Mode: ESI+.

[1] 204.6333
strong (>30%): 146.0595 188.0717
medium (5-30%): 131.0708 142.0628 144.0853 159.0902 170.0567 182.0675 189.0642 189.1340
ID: Unknown. Observed at 58 s.

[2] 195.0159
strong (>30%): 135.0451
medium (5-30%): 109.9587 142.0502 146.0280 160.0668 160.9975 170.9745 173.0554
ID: Unassigned. Observed at 114 s.

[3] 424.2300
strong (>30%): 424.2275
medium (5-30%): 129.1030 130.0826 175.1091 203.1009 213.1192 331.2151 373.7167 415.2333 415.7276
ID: By mass alone: 129.1030 C6H13N2O+. Observed at 125 s.

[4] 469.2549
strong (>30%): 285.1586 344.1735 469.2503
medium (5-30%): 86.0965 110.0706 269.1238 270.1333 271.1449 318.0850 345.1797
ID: By mass alone: 110.0706 C5H8N3+, 86.0965 C5H12N+. Often a marker: 110.0706 (histidine immonium), 86.0965 (leucine or isoleucine immonium); isomers are possible. Observed at 202 s.

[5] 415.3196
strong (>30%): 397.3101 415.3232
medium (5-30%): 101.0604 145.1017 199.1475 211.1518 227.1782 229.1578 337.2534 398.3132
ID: Likely formula C27H42O3 ([M+H]+, ion C27H43O3+). Class: Steroids and steroid derivatives. (p = 0.80). Observed at 349 s.
Peak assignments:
- 415.3232 C27H43O3+ precursor
- 397.3101 C27H41O2+ (H2O lost)
- 337.2534 C24H33O+ (C3H10O2 lost)
- 229.1578 C16H21O+ (C11H22O2 lost)
- 227.1782 C17H23+ (C10H20O3 lost)
- 199.1475 C15H19+
- 145.1017 C11H13+
- 101.0604 C5H9O2+

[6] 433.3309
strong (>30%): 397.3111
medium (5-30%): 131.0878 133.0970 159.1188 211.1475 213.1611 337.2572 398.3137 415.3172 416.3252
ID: Ion formula C27H45O4+; adduct and structure open. Observed at 349 s.

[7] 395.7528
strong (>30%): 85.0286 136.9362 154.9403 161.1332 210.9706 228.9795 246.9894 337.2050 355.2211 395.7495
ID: By mass alone: 161.1332 C12H17+, 85.0286 C4H5O2+. Observed at 358 s.

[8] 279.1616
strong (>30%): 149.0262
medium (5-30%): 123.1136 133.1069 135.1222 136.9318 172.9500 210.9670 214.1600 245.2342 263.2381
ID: Tentative composition C13H27O4S+. (p = 0.53). Observed at 365 s.
Peak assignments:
- 149.0262 C5H9O3S+ (C8H18O lost)

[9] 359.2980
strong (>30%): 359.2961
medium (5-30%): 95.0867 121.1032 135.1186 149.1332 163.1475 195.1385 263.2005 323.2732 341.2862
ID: Mass differences fit H2O to 341.2862. By mass alone: 149.1332 C11H17+. Observed at 369 s.

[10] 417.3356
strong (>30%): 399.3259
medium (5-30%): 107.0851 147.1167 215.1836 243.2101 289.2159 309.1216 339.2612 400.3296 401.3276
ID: Likely formula C27H44O3 ([M+H]+, ion C27H45O3+). Class: Steroids and steroid derivatives. (p = 0.72). Observed at 406 s.
Peak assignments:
- 399.3259 C27H43O2+ (H2O lost)
- 289.2159 C19H29O2+ (C8H16O lost)
- 243.2101 C18H27+ (C9H18O3 lost)
- 147.1167 C11H15+
- 107.0851 C8H11+

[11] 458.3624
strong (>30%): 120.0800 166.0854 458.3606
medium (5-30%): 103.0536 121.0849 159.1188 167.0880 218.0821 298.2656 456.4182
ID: Likely the lipid FA 20:1 amide of phenylalanine (C29H47NO3, [M+H]+). (p = 0.74). Observed at 479 s.
Peak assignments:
- 458.3606 C29H48NO3+ precursor
- 298.2656 C22H34+•
- 218.0821 C12H12NO3+
- 166.0854 C9H12NO2+
- 120.0800 C8H10N+
- 103.0536 C8H7+

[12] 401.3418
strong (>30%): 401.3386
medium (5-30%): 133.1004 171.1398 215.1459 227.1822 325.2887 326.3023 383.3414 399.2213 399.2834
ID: Tentative composition C27H45O2+. Much of the strong signal is not assigned to this ion. Observed at 496 s.

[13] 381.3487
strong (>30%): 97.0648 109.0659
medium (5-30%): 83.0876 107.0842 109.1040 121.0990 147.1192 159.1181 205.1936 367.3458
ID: No confident match or formula. Observed at 554 s.

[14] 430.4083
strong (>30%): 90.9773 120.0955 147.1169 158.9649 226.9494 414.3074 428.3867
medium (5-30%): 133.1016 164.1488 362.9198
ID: By mass alone: 147.1169 C11H15+, 133.1016 C10H13+. Observed at 581 s.

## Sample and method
Sample origin: Homo sapiens
Mass spectrometer: impact
Method: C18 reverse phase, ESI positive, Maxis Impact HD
Clinical group: healthy
Extract: ethanol-water (9:1)
Material: feces
Time: day 6
Study: Malawi Legume Study
